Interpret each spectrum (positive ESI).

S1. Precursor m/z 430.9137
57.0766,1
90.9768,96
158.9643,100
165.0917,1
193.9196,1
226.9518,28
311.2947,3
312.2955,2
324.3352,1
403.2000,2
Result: Probably not a sample metabolite as such: salt cluster ion, C6H6O12Na7+. It comes off at 1403 s.

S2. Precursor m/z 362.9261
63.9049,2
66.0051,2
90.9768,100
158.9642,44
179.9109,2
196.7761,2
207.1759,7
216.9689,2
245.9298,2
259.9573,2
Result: Likely inorganic or metal-containing ion. It comes off at 1405 s.

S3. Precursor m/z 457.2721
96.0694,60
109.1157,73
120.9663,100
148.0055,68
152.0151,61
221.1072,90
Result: Ion formula probably C26H42KO4+. Another ion of the same compound would help confirm this. It comes off at 1406 s.

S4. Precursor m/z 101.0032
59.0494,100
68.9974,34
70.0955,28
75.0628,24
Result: Composition C2H6NaOS+; not identified further. Another ion of the same compound would help confirm this. It comes off at 1406 s.

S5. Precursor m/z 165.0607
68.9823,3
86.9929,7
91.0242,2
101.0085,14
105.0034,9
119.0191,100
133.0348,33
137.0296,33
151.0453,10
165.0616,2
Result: Probably not a sample metabolite as such: magnesium adduct ion, MgC4H13O5+. It comes off at 1411 s.

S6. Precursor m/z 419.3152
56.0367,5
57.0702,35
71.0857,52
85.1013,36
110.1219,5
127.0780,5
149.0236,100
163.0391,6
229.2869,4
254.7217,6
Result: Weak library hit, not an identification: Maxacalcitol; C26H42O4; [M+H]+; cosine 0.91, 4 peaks. Formula candidates: C26H43O4+ (score 0.74, explains 67%). Top candidate: [M+H]+ of C26H42O4. If C26H43O4+: assigned ions: 163.0391 C9H7O3+, 149.0236 C8H5O3+, 85.1013 C6H13+, 71.0857 C5H11+, 57.0702 C4H9+. It comes off at 1412 s.

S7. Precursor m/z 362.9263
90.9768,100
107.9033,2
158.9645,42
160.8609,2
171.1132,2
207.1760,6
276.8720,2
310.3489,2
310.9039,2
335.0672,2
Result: Likely inorganic or metal-containing ion. It comes off at 1416 s.

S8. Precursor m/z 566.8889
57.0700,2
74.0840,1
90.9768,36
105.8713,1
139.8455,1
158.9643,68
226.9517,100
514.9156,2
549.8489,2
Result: Likely inorganic or metal-containing ion. It comes off at 1416 s.

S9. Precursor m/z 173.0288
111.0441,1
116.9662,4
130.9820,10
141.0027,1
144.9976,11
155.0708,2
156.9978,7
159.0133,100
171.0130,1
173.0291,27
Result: Neutral losses: C2H4 to 144.9976, C3H6 to 130.9820. It comes off at 1420 s.

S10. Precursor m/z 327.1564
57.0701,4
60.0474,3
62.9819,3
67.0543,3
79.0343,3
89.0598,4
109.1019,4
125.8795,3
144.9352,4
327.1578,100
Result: Ion formula probably C18H24NaO4+. It comes off at 1421 s.

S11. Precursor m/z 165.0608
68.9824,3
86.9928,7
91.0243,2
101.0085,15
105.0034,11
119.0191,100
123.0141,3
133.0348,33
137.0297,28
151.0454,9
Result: Probably not a sample metabolite as such: magnesium adduct ion, MgC4H13O5+. It comes off at 1422 s.

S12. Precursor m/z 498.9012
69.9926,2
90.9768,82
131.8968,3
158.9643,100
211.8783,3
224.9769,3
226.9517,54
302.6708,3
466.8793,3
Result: Probably not a sample metabolite as such: salt cluster ion, C7H3O10F6Na6+. It comes off at 1423 s.

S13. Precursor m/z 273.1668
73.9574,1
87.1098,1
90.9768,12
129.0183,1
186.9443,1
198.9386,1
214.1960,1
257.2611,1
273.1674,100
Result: Ion formula probably C12H26NaO5+. Possibly formed in the source. It comes off at 1423 s.

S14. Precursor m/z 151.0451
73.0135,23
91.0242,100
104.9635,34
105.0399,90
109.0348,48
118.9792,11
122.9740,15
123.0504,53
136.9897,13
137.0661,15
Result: Neutral losses: CO to 123.0504, C2H2O to 109.0348, CH2O2 to 105.0399, C2H4O2 to 91.0242. It comes off at 1423 s.

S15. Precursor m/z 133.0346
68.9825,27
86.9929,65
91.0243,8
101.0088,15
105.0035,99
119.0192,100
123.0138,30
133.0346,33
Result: Probably not a sample metabolite as such: magnesium adduct ion, MgC3H9O4+. It comes off at 1424 s.

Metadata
Instrument: Q Exactive HF
Material: river surface water
Setting: river, Luxembourg monitoring
Method: LC-HRMS Q Exactive HF, positive mode
Extract: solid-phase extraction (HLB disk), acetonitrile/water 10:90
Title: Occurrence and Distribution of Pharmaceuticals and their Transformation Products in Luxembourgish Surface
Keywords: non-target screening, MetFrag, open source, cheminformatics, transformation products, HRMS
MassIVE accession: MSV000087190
